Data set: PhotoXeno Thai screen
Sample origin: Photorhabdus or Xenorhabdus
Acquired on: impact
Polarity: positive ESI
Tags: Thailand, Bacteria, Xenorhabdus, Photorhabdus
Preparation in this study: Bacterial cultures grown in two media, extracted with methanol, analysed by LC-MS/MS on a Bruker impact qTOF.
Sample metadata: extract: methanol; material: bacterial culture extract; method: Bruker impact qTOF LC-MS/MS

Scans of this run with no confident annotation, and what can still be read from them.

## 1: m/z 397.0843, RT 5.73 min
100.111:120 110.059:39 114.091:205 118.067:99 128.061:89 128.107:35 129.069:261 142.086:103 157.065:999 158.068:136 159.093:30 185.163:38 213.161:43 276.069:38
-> Fragment formulas: 157.065 C11H9O+, 129.069 C10H9+, 114.091 C6H12NO+. Ion formula probably C17H21N2O5S2+. Confidence 0.61.
Candidates for C17H20N2O5S2 [M+H]+, with the chance of each: NC(CSSCC(NC(=O)C=CC=Cc1ccccc1)C(=O)O)C(=O)O (in silico) (0.16); something else (0.84)

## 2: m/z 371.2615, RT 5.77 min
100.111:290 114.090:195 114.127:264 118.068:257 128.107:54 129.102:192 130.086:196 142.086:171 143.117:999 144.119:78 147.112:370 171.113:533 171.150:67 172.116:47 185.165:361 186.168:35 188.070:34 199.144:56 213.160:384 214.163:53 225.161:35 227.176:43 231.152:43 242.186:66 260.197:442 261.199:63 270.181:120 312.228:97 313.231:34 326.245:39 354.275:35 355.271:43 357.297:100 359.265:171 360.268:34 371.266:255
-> Small ions: 114.127 C7H16N+, 100.111 C6H14N+. Formula candidates: C18H35N4O4+ (89% of fragment height).

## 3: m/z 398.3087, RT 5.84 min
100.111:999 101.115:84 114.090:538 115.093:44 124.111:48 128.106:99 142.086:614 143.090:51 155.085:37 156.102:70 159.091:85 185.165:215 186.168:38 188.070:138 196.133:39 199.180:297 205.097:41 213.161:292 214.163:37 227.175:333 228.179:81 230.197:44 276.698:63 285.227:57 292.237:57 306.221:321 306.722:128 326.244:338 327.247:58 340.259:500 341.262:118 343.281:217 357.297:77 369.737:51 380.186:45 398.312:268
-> Small ions: 100.111 C6H14N+.

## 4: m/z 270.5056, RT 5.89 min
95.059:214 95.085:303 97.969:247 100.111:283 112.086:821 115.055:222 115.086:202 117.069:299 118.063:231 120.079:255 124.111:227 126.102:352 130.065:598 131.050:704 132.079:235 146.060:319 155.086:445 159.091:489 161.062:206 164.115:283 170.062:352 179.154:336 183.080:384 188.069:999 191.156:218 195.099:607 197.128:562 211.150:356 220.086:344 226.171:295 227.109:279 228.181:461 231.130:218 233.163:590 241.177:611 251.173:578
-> Unassigned.

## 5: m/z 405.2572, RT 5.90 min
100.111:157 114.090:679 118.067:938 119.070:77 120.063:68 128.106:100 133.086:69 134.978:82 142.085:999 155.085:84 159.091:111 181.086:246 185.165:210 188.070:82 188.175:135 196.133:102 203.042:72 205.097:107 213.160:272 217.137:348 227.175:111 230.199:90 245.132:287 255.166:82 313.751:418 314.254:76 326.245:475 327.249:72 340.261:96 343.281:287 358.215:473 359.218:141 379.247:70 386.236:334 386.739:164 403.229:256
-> Small ions: 120.063 C4H10NO3+, 100.111 C6H14N+.

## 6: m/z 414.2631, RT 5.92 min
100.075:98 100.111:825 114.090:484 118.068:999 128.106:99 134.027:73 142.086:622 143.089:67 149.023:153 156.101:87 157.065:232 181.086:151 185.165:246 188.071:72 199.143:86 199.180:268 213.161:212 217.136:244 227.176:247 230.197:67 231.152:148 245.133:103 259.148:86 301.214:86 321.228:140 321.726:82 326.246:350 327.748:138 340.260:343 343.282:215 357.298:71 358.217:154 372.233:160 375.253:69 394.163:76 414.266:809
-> Precursor loses C2H2O3 to 340.260. Small ions: 100.111 C6H14N+.

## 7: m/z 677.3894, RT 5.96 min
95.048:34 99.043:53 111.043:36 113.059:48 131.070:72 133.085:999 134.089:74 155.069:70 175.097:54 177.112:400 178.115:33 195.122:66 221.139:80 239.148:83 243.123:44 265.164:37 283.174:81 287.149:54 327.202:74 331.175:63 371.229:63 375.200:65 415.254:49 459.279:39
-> Formula candidates: C37H57O11+ (96% of fragment height).

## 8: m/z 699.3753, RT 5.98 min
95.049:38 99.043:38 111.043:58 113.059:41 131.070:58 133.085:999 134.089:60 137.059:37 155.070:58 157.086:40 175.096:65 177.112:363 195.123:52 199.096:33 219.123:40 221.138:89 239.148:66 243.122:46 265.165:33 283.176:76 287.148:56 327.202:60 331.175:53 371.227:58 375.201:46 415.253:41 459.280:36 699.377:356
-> Formula candidates: C32H59O16+ (96% of fragment height).

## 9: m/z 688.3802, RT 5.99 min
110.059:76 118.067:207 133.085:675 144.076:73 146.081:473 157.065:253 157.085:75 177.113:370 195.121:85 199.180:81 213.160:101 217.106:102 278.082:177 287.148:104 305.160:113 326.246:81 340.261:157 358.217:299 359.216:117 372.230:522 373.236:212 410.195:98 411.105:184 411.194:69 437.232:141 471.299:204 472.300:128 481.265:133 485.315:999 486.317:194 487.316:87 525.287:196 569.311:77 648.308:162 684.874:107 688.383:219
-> Formula candidates: C41H54NO8+ (92% of fragment height).

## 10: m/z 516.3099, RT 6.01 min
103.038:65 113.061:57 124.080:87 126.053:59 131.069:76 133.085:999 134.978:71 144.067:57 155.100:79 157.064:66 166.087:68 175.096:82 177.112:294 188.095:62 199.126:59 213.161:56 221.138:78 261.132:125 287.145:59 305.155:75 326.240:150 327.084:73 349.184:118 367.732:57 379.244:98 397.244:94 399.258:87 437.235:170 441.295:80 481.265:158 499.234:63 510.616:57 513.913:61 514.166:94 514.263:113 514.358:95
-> Small ions: 103.038 C4H7O3+. Formula candidates: C26H46NO9+ (79% of fragment height).

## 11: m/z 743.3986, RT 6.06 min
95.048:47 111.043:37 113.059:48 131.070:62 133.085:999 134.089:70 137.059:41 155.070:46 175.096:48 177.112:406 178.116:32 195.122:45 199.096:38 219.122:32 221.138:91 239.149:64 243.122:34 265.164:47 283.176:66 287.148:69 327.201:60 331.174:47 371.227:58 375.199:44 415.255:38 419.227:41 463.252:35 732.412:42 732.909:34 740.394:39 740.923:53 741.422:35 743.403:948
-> Formula candidates: C41H59O12+ (88% of fragment height).

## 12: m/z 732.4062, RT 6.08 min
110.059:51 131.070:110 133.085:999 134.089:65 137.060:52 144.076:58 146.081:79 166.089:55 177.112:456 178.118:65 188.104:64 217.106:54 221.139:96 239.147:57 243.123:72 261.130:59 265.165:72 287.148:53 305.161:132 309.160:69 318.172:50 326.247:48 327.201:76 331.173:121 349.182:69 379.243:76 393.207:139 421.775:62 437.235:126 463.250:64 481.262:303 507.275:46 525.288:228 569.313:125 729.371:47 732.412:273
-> Formula candidates: C43H58NO9+ (97% of fragment height).

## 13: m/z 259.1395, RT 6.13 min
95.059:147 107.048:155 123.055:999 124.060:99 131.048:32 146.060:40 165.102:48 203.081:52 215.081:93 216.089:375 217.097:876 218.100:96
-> [M+H]+ of C15H18N2O2; best candidate, uncertain: lumizinone A, CC(C)Cc1ncc(Cc2ccc(O)cc2)[nH]c1=O. A better scan would help confirm this. Confidence 0.66.
Candidates for C15H18N2O2 [M+H]+, with the chance of each: lumizinone A, CC(C)Cc1ncc(Cc2ccc(O)cc2)[nH]c1=O (0.66); something else (0.34)

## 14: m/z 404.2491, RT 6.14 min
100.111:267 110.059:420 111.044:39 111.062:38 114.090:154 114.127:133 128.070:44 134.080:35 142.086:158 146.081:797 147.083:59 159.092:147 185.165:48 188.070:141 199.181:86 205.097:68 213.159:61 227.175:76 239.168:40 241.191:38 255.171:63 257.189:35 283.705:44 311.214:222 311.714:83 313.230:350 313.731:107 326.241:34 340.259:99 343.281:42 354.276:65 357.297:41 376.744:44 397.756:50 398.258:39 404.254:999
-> Small ions: 114.127 C7H16N+, 100.111 C6H14N+.

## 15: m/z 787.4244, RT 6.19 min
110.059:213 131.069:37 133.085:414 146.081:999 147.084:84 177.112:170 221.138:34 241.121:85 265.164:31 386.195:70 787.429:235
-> Ion formula probably C36H67O18+. A better scan would help confirm this.

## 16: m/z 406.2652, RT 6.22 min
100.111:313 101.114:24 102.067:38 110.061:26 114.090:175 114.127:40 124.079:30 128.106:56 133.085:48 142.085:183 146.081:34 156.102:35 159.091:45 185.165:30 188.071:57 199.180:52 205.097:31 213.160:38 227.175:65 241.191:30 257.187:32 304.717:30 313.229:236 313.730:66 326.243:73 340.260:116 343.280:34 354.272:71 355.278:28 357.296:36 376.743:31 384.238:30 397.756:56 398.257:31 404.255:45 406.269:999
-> Small ions: 114.127 C7H16N+, 100.111 C6H14N+.
